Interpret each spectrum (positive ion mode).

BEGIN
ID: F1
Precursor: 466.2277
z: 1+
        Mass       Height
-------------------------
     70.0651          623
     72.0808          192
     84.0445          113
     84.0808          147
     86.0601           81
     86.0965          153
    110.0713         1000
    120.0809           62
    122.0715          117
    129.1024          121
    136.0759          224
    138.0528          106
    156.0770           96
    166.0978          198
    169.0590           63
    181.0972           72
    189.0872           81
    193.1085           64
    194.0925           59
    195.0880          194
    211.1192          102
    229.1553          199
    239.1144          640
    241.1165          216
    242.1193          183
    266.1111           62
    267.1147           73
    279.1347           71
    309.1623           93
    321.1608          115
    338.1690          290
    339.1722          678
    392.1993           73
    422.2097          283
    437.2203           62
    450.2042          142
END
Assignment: C19H33N5NaO7+; most likely C19H33N5O7 as [M+Na]+. No structure assigned. A better scan would help confirm this. Confidence 0.92. Eluted at 2.2 min.
Fragment ions: 338.1690 C14H25N3NaO5+ | 266.1111 C10H17N3NaO4+ | 241.1165 C9H18N2NaO4+ | 239.1144 C10H15N4O3+ | 229.1553 C11H21N2O3+ | 211.1192 C9H15N4O2+ | 195.0880 C8H11N4O2+ | 194.0925 C9H12N3O2+ | 193.1085 C9H13N4O+ | 189.0872 C7H13N2O4+ | 181.0972 C9H13N2O2+ | 169.0590 C5H10N2NaO3+ | 166.0978 C8H12N3O+ | 156.0770 C6H10N3O2+ | 138.0528 C5H9NNaO2+ | 136.0759 C8H10NO+ | 129.1024 C6H13N2O+ | 122.0715 C6H8N3+ | 120.0809 C8H10N+ | 110.0713 C5H8N3+ | 86.0965 C5H12N+ | 86.0601 C4H8NO+ | 84.0808 C5H10N+ | 84.0445 C4H6NO+ | 72.0808 C4H10N+ | 70.0651 C4H8N+

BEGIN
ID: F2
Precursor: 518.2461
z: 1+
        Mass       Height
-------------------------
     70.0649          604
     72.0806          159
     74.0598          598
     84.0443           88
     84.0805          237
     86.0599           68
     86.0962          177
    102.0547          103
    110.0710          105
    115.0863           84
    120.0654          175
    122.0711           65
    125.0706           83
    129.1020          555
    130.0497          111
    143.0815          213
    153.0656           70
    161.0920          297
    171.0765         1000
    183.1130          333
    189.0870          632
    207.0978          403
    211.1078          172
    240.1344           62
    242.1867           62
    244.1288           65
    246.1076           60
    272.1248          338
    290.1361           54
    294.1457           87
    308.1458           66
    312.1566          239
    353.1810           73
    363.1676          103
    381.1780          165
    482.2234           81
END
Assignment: C21H36N5O10+; most likely C21H35N5O10 as [M+H]+. No structure assigned. Class: Polypeptides. A better scan would help confirm this. Confidence 0.89. Eluted at 2.2 min.
Fragment ions: 482.2234 C21H32N5O8+ (loss of 2 H2O) | 381.1780 C17H25N4O6+ | 363.1676 C19H25NO6+• | 308.1458 C11H22N3O7+ | 294.1457 C14H20N3O4+ | 272.1248 C11H18N3O5+ | 246.1076 C9H16N3O5+ | 244.1288 C10H18N3O4+ | 242.1867 C12H24N3O2+ | 240.1344 C11H18N3O3+ | 211.1078 C10H15N2O3+ | 207.0978 C7H15N2O5+ | 189.0870 C7H13N2O4+ | 183.1130 C9H15N2O2+ | 171.0765 C7H11N2O3+ | 161.0920 C6H13N2O3+ | 153.0656 C7H9N2O2+ | 143.0815 C6H11N2O2+ | 130.0497 C5H8NO3+ | 129.1020 C6H13N2O+ | 125.0706 C6H9N2O+ | 122.0711 C6H8N3+ | 120.0654 C4H10NO3+ | 115.0863 C5H11N2O+ | 110.0710 C5H8N3+ | 102.0547 C4H8NO2+ | 86.0962 C5H12N+ | 86.0599 C4H8NO+ | 84.0805 C5H10N+ | 84.0443 C4H6NO+ | 74.0598 C3H8NO+ | 72.0806 C4H10N+ | 70.0649 C4H8N+
Ranked candidates for C21H35N5O10 [M+H]+: CC(C)C(NC(=O)C1CCC(=O)N1)C(=O)NC(C(=O)NC(CO)C(=O)NC(C(=O)O)C(C)O)C(C)O (in silico), p=16% | other, p=84%

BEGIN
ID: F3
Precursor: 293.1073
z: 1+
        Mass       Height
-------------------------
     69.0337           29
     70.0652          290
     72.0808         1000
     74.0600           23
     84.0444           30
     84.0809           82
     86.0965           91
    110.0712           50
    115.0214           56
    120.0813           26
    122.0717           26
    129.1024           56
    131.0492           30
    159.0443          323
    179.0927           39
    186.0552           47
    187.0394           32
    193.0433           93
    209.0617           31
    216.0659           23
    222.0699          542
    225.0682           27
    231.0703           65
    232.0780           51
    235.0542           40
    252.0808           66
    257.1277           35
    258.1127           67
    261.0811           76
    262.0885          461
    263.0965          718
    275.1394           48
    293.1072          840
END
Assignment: Mass differences fit CH2O to 263.0965. Ranked ion formulas (unconfirmed): C13H17N4O2S+, score 0.69. The first would be C13H16N4O2S as [M+H]+. Under C13H17N4O2S+: main product ions: 263.0965 C12H15N4OS+, 261.0811 C12H13N4OS+, 252.0808 C11H14N3O2S+, 231.0703 C11H11N4S+, 222.0699 C10H12N3OS+, 193.0433 C9H9N2OS+, 186.0552 C11H8NO2+, 159.0443 C10H7O2+, 129.1024 C6H13N2O+, 115.0214 C5H7OS+, 110.0712 C5H8N3+, 86.0965 C5H12N+, 84.0809 C5H10N+, 72.0808 C4H10N+, 70.0652 C4H8N+. Eluted at 2.3 min.

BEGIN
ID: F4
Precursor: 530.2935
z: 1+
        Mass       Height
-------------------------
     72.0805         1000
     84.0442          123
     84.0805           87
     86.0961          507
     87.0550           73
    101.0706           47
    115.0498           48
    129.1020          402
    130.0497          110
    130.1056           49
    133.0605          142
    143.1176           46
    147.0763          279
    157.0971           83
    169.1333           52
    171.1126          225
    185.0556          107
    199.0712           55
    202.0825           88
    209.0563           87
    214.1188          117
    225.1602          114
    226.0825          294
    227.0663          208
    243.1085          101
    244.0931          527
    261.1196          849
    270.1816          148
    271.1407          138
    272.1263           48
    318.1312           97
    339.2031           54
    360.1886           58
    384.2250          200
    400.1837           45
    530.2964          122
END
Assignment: [M+H]+ of C22H39N7O8; a weak lead is CCC(C)C(N)C(=O)NCC(=O)NC(C(=O)NC(CC(N)=O)C(=O)NC(CCC(N)=O)C(=O)O)C(C)C or something close to it. Confidence 0.51. Eluted at 2.3 min.
Fragment ions: 530.2964 C22H40N7O8+ precursor | 400.1837 C16H26N5O7+ | 384.2250 C17H30N5O5+ | 360.1886 C14H26N5O6+ | 339.2031 C16H27N4O4+ | 272.1263 C12H14N7O+ | 271.1407 C11H19N4O4+ | 270.1816 C13H24N3O3+ | 261.1196 C9H17N4O5+ | 227.0663 C9H11N2O5+ | 226.0825 C9H12N3O4+ | 225.1602 C12H21N2O2+ | 214.1188 C9H16N3O3+ | 202.0825 C7H12N3O4+ | 199.0712 C8H11N2O4+ | 185.0556 C7H9N2O4+ | 171.1126 C8H15N2O2+ | 169.1333 C9H17N2O+ | 157.0971 C7H13N2O2+ | 147.0763 C5H11N2O3+ | 143.1176 C7H15N2O+ | 133.0605 C4H9N2O3+ | 130.0497 C5H8NO3+ | 129.1020 C6H13N2O+ | 115.0498 C4H7N2O2+ | 101.0706 C4H9N2O+ | 87.0550 C3H7N2O+ | 86.0961 C5H12N+ | 84.0805 C5H10N+ | 84.0442 C4H6NO+ | 72.0805 C4H10N+
Ranked candidates for C22H39N7O8 [M+H]+: CCC(C)C(N)C(=O)NCC(=O)NC(C(=O)NC(CC(N)=O)C(=O)NC(CCC(N)=O)C(=O)O)C(C)C, p=11% | CC(C)CC(N)C(=O)NCC(=O)NC(C(=O)NC(CC(N)=O)C(=O)NC(CCC(N)=O)C(=O)O)C(C)C (in silico), p=3% | other, p=86%

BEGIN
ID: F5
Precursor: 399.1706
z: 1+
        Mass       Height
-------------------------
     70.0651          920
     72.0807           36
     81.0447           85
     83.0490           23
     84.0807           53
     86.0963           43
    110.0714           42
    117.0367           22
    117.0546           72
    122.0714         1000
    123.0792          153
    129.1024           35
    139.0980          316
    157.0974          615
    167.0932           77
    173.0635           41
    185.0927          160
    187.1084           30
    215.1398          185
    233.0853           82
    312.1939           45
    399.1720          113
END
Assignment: Ion formula probably C17H27N4O5S+. This ion alone may not settle the call. Confidence 0.71. Eluted at 2.3 min.
Fragment ions: 399.1720 C17H27N4O5S+ precursor | 215.1398 C10H19N2O3+ | 185.0927 C8H13N2O3+ | 173.0635 C8H13O2S+ | 167.0932 C7H11N4O+ | 157.0974 C7H13N2O2+ | 139.0980 C6H11N4+ | 123.0792 C6H9N3+• | 122.0714 C6H8N3+ | 117.0546 C5H9O3+ | 110.0714 C5H8N3+ | 86.0963 C5H12N+ | 84.0807 C5H10N+ | 81.0447 C4H5N2+ | 70.0651 C4H8N+

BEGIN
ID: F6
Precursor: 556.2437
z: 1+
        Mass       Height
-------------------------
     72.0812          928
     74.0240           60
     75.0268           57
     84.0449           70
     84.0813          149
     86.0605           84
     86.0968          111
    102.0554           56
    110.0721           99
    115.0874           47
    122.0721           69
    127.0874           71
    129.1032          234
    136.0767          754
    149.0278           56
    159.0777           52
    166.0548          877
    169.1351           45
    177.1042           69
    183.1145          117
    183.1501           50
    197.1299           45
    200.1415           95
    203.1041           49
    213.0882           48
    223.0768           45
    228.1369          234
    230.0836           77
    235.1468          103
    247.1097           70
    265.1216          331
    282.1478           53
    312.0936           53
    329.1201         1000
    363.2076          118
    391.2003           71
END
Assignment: Low-mass fragments fit 102.0554 C4H8NO2+, 86.0968 C5H12N+, 86.0605 C4H8NO+, 84.0813 C5H10N+, 84.0449 C4H6NO+, 74.0240 C2H4NO2+, 72.0812 C4H10N+. Eluted at 2.3 min.

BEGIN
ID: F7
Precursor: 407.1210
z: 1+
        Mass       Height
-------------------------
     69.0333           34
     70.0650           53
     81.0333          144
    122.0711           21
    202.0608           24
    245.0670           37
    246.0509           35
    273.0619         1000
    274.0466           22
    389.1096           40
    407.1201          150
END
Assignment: [M+H]+ of C17H18N4O8; a weak lead is O=c1nc2n(CC(O)C(O)C(O)CO)c3cc4c(cc3nc-2c(=O)[nH]1)OCCO4 or something close to it. Confidence 0.51. Eluted at 2.3 min.
Fragment ions: 407.1201 C17H19N4O8+ precursor | 273.0619 C12H9N4O4+ | 81.0333 C5H5O+ | 70.0650 C4H8N+

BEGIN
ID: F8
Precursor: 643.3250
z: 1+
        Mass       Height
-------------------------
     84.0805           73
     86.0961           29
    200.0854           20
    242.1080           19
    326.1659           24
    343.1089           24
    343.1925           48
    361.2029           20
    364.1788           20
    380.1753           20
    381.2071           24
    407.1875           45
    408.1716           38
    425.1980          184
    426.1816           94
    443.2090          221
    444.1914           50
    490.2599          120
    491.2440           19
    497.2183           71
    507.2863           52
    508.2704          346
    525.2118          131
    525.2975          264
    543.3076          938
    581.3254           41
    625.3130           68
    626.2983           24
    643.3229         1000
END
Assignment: Low-mass fragments fit 84.0805 C5H10N+. Eluted at 2.3 min.

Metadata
Source: Escherichia coli
Mass spectrometer: Orbitrap ID-X
Sample metadata: extract: XAD resin; method: Orbitrap ID-X LC-MS/MS
Dataset: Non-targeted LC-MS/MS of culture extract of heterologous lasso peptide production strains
